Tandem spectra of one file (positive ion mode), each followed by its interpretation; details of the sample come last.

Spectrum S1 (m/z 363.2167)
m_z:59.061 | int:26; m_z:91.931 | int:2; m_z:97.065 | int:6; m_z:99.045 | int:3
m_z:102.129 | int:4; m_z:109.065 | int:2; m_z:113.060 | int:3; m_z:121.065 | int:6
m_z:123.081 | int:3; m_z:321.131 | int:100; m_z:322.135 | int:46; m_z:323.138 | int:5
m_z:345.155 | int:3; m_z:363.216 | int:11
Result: Best ion formula, uncertain: C21H31O5+. This scan alone may not settle the call. Some main peaks are unassigned, so the spectrum may be mixed. It comes off at 1.8 min.

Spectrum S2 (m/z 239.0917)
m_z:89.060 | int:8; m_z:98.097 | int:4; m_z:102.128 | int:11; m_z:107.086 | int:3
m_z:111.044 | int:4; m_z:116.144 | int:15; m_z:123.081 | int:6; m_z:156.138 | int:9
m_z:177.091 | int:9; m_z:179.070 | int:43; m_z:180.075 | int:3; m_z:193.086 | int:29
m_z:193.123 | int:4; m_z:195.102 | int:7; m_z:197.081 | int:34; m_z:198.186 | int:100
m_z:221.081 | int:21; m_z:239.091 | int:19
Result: Mass differences fit C2H2O to 197.081, CH2O2 to 193.086, C2H4O2 to 179.070. C12H15O5+; most likely C12H14O5 as [M+H]+. No structure assigned. Estimated probability 0.92. It comes off at 1.8 min.

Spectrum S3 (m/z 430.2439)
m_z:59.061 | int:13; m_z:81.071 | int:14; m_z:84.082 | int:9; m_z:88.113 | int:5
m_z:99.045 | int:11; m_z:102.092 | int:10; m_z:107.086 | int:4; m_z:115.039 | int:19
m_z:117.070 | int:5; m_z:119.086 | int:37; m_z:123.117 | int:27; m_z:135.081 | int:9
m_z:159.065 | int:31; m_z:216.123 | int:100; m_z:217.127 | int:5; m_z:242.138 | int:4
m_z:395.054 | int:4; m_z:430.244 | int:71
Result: Main product ions: 216.123 C10H18NO4+, 119.086 C9H11+. Likely COC(=O)CCC(=O)OCCN1C(C)(C)CC(OC(=O)CCC(=O)OC)CC1(C)C (C21H35NO8, [M+H]+). Estimated probability 0.75. It comes off at 1.9 min.
Structure candidates for C21H35NO8 [M+H]+, most likely first: COC(=O)CCC(=O)OCCN1C(C)(C)CC(OC(=O)CCC(=O)OC)CC1(C)C (0.75); something else (0.25)

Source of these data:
Species: Homo sapiens
MS platform: Q-Exactive
Preparation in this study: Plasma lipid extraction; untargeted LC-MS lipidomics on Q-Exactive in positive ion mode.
Clinical group: early-stage lung cancer
Material: plasma
Method: positive mode LC-MS, Q-Exactive
Project: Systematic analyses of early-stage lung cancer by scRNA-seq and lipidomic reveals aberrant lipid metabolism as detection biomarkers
